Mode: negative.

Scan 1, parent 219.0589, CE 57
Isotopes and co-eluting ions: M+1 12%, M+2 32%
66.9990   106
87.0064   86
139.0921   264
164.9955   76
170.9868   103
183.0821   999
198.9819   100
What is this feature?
Losses from the precursor: HCl to 183.0821, HPO3 to 139.0921. It comes off at 2.9 min.

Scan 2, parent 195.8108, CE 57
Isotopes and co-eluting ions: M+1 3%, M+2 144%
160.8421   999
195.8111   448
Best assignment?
Likely inorganic or metal-containing ion. A better scan would help confirm this. It comes off at 2.9 min.

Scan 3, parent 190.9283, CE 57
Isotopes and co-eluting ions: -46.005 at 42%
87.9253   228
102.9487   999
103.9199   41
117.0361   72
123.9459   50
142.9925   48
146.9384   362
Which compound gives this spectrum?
Likely inorganic or metal-containing ion. It comes off at 2.9 min.

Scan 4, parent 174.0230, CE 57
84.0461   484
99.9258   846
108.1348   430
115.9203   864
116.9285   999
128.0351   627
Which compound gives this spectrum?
Likely inorganic or metal-containing ion. A better scan would help confirm this. The spectrum may be mixed. It comes off at 2.9 min.

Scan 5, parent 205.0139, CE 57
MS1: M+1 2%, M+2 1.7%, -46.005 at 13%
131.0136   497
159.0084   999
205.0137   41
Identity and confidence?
Losses from the precursor: CH2O2 to 159.0084, C2H2O3 to 131.0136. It comes off at 2.9 min.

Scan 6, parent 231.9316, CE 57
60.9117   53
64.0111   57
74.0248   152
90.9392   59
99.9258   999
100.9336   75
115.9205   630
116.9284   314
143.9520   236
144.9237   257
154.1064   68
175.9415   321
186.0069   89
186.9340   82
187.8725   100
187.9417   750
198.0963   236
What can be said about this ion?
Likely inorganic or metal-containing ion. It comes off at 2.9 min.

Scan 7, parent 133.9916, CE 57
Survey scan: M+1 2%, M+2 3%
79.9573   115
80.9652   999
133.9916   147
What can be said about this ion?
[M-H]- of C3H5NO3S, probably 2-cyanoethanesulfonic acid, N#CCCS(=O)(=O)O. It comes off at 2.9 min.
Ranked candidates for C3H5NO3S [M-H]-: 2-cyanoethanesulfonic acid, N#CCCS(=O)(=O)O: 0.78; something else: 0.22
Peaks: 80.9652 HO3S- loss of C3H3N; 133.9916 precursor

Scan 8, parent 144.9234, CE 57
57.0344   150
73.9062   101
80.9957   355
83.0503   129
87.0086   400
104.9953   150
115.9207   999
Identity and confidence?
Unassigned. The spectrum may be mixed. It comes off at 2.9 min.

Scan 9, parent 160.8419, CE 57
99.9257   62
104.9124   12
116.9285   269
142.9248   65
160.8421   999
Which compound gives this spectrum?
Likely inorganic or metal-containing ion. A better scan would help confirm this. It comes off at 2.9 min.

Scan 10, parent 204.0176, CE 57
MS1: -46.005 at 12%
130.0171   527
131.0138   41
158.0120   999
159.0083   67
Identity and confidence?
Losses from the precursor: CH2O2 to 158.0120, C2H2O3 to 130.0171. Ranked ion formulas (unconfirmed): C5H7N3O4P-, score 0.39. It comes off at 2.9 min.

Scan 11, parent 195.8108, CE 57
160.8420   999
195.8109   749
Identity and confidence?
Likely inorganic or metal-containing ion. It comes off at 3.0 min.

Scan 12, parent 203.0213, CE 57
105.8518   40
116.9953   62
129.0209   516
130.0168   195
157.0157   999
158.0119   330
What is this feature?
Losses from the precursor: CH2O2 to 157.0157, C2H2O3 to 129.0209. It comes off at 3.0 min.

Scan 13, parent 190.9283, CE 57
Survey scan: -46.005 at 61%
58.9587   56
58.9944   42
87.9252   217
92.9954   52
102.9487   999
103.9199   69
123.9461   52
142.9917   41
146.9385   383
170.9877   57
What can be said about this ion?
Likely inorganic or metal-containing ion. It comes off at 3.0 min.

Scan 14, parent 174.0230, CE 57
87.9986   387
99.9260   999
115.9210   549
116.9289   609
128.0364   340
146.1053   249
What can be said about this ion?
Likely inorganic or metal-containing ion. The spectrum may be mixed. It comes off at 3.0 min.

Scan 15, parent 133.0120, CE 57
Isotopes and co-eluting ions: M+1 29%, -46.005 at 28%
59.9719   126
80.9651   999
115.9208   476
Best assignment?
Likely inorganic or metal-containing ion. A better scan would help confirm this. It comes off at 3.0 min.

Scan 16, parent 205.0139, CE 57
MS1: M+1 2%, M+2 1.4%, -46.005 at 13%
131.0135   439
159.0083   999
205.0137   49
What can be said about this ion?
Losses from the precursor: CH2O2 to 159.0083, C2H2O3 to 131.0135. It comes off at 3.0 min.

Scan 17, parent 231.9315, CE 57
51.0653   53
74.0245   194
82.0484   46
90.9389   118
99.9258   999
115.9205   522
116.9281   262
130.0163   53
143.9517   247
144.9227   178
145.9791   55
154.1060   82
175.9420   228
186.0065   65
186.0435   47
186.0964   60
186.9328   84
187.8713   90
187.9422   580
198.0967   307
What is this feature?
Likely inorganic or metal-containing ion. It comes off at 3.0 min.

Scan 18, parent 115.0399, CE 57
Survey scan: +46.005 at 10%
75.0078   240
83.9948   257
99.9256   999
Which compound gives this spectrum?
Composition C5H7O3-; not identified further. A better scan would help confirm this. Much of the strong signal is not assigned to this ion. It comes off at 3.0 min.

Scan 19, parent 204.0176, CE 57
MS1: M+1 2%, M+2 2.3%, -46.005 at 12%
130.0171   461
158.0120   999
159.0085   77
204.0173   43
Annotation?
Likely metal adduct ion. It comes off at 3.0 min.

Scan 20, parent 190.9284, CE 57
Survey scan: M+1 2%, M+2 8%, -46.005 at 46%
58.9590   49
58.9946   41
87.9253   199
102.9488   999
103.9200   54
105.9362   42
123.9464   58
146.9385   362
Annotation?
Likely inorganic or metal-containing ion. It comes off at 3.0 min.

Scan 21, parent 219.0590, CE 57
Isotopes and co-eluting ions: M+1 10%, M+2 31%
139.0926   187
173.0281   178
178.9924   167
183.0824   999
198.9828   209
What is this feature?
Losses from the precursor: HCl to 183.0824, HPO3 to 139.0926. Ranked ion formulas (unconfirmed): C10H13ClFO2-, score 0.19. It comes off at 3.0 min.

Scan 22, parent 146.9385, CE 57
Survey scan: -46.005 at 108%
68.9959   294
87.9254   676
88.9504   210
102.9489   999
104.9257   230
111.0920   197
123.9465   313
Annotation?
Probably not a sample metabolite as such: iron adduct ion, FeC2H3O4-. It comes off at 3.0 min.

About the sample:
Organism or sample type: Homo sapiens; Rickettsia parkeri
Mass spectrometer: Thermo Q Exactive HF hybrid Orbitrap
Strain: A549
Treatment: Rickettsia parkeri infection
Material: A549 cells
Time: 4 days
Run details: genotype: Rickettsia parkeri & human
Study: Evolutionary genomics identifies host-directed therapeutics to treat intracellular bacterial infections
